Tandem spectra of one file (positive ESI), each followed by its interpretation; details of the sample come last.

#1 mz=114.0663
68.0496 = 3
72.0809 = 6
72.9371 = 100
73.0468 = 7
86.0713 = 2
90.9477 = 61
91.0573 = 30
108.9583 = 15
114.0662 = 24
The ion is C4H8N3O+. A better scan would help confirm this. Some main peaks are unassigned, so the spectrum may be mixed. Observed at 4.1 min.

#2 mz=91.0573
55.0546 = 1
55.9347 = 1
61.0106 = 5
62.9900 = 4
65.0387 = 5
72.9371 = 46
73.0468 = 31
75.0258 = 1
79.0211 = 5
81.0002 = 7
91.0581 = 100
Losses from the precursor: H2O to 73.0468. Observed at 4.1 min.

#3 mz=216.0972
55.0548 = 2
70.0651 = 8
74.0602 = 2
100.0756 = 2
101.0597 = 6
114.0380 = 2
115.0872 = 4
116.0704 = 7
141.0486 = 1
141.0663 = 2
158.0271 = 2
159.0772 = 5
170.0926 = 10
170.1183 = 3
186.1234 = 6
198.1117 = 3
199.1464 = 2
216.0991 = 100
Ion formula probably C8H14N3O4+. A better scan would help confirm this. Observed at 4.1 min.
Annotated peaks: 55.0548 C4H7+; 70.0651 C4H8N+; 74.0602 C3H8NO+; 100.0756 C5H10NO+; 101.0597 C5H9O2+; 115.0872 C5H11N2O+; 116.0704 C5H10NO2+; 141.0663 C6H9N2O2+ (loss of C2H5NO2); 159.0772 C6H11N2O3+ (loss of C2H3NO); 170.0926 C7H12N3O2+ (loss of CH2O2); 216.0991 precursor

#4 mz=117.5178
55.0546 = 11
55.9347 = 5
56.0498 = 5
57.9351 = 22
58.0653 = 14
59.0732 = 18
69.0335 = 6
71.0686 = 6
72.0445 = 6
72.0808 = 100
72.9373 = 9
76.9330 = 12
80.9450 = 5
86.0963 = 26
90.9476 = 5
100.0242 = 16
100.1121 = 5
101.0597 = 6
Not annotated. Observed at 4.1 min.

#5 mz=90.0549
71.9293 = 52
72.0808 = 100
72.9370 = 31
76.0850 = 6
Ion formula probably C3H8NO2+. Some main peaks are unassigned, so the spectrum may be mixed. Observed at 4.1 min.

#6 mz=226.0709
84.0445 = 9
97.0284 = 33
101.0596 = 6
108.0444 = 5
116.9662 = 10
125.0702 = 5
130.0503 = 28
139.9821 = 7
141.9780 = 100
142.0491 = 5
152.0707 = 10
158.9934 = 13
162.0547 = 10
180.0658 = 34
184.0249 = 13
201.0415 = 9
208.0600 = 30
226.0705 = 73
Ion formula probably C10H12NO5+. Observed at 4.1 min.
Annotated peaks: 84.0445 C4H6NO+; 97.0284 C5H5O2+; 101.0596 C5H9O2+; 108.0444 C6H6NO+; 130.0503 C5H8NO3+ (loss of C5H4O2); 141.9780 C4NO5+ (loss of C6H12); 142.0491 C6H8NO3+ (loss of C4H4O2); 152.0707 C8H10NO2+ (loss of C2H2O3); 162.0547 C9H8NO2+ (loss of CH2O2 + H2O); 180.0658 C9H10NO3+ (loss of CH2O2); 184.0249 C7H6NO5+ (loss of C3H6); 208.0600 C10H10NO4+ (loss of H2O); 226.0705 precursor

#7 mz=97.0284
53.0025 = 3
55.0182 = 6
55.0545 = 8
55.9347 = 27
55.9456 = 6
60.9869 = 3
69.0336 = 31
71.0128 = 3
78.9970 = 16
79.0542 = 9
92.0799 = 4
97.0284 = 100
Ion formula probably C5H5O2+. May be an in-source fragment. Observed at 4.2 min.

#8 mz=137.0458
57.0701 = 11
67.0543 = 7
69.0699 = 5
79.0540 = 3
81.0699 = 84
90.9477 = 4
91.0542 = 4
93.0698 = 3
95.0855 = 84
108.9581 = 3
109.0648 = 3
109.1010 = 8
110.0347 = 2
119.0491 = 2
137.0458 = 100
C5H5N4O+; most likely C5H4N4O as [M+H]+. No structure assigned. Some main peaks are unassigned, so the spectrum may be mixed. Observed at 4.2 min.

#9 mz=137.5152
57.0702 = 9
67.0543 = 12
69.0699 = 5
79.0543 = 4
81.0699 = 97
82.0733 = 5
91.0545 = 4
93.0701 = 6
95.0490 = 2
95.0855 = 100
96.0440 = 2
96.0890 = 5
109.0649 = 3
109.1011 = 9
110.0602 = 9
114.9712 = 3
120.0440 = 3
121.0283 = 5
No annotation. Observed at 4.2 min.

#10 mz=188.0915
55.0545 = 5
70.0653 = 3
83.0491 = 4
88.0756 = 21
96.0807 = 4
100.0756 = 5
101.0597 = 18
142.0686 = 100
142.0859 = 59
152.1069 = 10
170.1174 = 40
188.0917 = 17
C8H14NO4+; most likely C8H13NO4 as [M+H]+. No structure assigned. Observed at 4.2 min.

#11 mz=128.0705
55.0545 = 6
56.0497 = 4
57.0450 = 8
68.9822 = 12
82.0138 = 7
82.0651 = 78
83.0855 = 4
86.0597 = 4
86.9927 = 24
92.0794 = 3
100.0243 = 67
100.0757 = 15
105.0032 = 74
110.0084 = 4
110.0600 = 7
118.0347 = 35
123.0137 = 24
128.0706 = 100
Ion formula probably C6H10NO2+. Observed at 4.2 min.

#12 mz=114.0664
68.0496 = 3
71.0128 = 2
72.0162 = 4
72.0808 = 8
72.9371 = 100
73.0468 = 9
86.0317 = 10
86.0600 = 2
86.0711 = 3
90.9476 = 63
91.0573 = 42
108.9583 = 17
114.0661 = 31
The ion is C4H8N3O+. A better scan would help confirm this. Some main peaks are unassigned, so the spectrum may be mixed. Observed at 4.2 min.

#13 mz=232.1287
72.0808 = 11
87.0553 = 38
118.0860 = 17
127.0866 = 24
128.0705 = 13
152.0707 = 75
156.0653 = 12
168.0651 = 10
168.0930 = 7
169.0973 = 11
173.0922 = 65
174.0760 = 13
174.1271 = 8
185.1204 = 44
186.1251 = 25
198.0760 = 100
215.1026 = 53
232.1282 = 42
C9H18N3O4+; most likely C9H17N3O4 as [M+H]+. No structure assigned. Likely class: Carboxylic acids and derivatives. Observed at 4.2 min.
Annotated peaks: 72.0808 C4H10N+; 87.0553 C3H7N2O+; 118.0860 C5H12NO2+; 127.0866 C6H11N2O+; 128.0705 C6H10NO2+; 152.0707 C8H10NO2+ (loss of CH8N2O2); 156.0653 C7H10NO3+ (loss of C2H8N2O); 168.0651 C8H10NO3+ (loss of CH8N2O); 169.0973 C8H13N2O2+ (loss of CH5NO2); 173.0922 C7H13N2O3+ (loss of C2H5NO); 174.0760 C7H12NO4+ (loss of C2H6N2); 215.1026 C9H15N2O4+ (loss of NH3); 232.1282 precursor
Possible structures for C9H17N3O4 [M+H]+ (probability): Asn-Val, CC(C)C(NC(=O)C(N)CC(N)=O)C(=O)O (0.34); other (0.66)

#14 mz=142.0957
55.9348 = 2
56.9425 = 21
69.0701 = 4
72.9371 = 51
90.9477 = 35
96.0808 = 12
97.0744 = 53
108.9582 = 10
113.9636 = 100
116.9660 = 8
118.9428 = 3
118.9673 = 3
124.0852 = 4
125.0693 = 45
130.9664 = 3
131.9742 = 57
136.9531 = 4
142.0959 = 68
Reads as inorganic or metal-containing ion. Observed at 4.3 min.

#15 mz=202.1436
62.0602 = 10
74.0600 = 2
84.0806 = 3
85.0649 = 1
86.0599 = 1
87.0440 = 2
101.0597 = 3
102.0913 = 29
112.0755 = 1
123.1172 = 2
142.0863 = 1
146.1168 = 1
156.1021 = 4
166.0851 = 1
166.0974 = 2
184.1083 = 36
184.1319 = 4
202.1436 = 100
C10H20NO3+; most likely C10H19NO3 as [M+H]+. No structure assigned. Observed at 4.3 min.
Annotated peaks: 62.0602 C2H8NO+; 74.0600 C3H8NO+; 84.0806 C5H10N+; 87.0440 C4H7O2+; 101.0597 C5H9O2+; 102.0913 C5H12NO+; 112.0755 C6H10NO+ (loss of C4H10O2); 123.1172 C9H15+ (loss of CH5NO3); 142.0863 C7H12NO2+ (loss of C3H8O); 156.1021 C8H14NO2+ (loss of C2H6O); 202.1436 precursor

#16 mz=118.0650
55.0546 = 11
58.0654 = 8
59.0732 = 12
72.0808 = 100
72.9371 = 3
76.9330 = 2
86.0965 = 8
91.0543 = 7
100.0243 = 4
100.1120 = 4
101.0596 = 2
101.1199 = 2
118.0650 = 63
The ion is C8H8N+. Observed at 4.3 min.

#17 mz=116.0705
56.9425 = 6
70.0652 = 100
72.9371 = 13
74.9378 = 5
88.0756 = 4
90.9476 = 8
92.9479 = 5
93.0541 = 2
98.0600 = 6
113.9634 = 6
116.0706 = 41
Likely Proline, O=C(O)C1CCCN1 (C5H9NO2, [M+H]+). Observed at 4.3 min.
Annotated peaks: 70.0652 C4H8N+ pyrrolinium (proline/pyrrolidine immonium); 98.0600 C5H8NO+ (loss of H2O); 116.0706 precursor
Possible structures for C5H9NO2 [M+H]+ (probability): Proline, O=C(O)C1CCCN1 (0.82); other (0.18)

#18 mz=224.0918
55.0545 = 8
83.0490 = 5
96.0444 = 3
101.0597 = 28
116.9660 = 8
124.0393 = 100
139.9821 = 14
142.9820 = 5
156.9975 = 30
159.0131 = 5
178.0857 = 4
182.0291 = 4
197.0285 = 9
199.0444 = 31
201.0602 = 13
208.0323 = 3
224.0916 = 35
C11H14NO4+; most likely C11H14NO4 as [M]+. No structure assigned. Observed at 4.3 min.
Annotated peaks: 55.0545 C4H7+; 83.0490 C5H7O+; 101.0597 C5H9O2+; 124.0393 C6H6NO2+; 224.0916 precursor
Possible structures for C11H14NO4 [M]+ (probability): O=C(O)CCCC[n+]1cccc(C(=O)O)c1 (in silico) (0.20); other (0.80)

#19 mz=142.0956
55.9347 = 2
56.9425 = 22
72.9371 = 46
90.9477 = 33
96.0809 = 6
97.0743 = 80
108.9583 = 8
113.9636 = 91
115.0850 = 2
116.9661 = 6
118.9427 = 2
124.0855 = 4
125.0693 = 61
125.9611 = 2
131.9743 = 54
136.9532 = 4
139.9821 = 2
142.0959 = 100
Reads as inorganic or metal-containing ion. Observed at 4.4 min.

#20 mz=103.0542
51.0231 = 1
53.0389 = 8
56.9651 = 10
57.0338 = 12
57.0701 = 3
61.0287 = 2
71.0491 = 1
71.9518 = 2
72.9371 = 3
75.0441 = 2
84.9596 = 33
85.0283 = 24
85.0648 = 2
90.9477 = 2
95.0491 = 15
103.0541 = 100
The ion is C8H7+. A better scan would help confirm this. Observed at 4.4 min.

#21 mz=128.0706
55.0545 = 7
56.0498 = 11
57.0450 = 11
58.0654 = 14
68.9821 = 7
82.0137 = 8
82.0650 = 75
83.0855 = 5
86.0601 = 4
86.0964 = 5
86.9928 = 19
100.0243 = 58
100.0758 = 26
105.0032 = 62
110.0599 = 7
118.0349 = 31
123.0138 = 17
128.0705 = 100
Ion formula probably C6H10NO2+. Observed at 4.4 min.

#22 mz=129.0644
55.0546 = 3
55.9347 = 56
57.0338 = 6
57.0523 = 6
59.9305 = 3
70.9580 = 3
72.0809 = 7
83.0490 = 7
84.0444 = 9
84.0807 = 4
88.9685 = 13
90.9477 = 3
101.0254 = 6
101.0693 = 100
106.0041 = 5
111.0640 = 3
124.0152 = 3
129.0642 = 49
Losses from the precursor: CO to 101.0693. Fragments with one fitting formula: 84.0444 C4H6NO+, 83.0490 C5H7O+, 57.0338 C3H5O+. Observed at 4.4 min.

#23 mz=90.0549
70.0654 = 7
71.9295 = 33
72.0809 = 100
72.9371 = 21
Ion formula probably C3H8NO2+. Some main peaks are unassigned, so the spectrum may be mixed. Observed at 4.4 min.

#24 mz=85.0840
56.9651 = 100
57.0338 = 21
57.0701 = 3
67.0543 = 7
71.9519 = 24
The ion is C5H10N+. What was isolated is the M+1 isotope of that ion. Observed at 4.4 min.

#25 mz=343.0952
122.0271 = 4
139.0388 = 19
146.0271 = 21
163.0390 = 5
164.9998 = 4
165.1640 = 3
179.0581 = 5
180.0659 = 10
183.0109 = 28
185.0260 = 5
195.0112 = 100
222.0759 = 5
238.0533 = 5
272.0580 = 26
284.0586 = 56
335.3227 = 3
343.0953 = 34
C14H19N2O6S+; most likely C14H18N2O6S as [M+H]+. No structure assigned. Observed at 4.4 min.
Annotated peaks: 139.0388 C7H7O3+; 146.0271 C5H8NO2S+; 163.0390 C9H7O3+; 164.9998 C8H5O2S+; 180.0659 C9H10NO3+; 183.0109 C8H7O3S+; 195.0112 C9H7O3S+; 222.0759 C11H12NO4+; 238.0533 C11H12NO3S+; 272.0580 C11H14NO5S+ (loss of C3H5NO); 284.0586 C12H14NO5S+ (loss of C2H5NO); 343.0953 precursor

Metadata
Organism: Homo sapiens
Material: stool
Treatment: vegan diet
Method: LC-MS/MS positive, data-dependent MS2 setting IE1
Extract: wet
Study: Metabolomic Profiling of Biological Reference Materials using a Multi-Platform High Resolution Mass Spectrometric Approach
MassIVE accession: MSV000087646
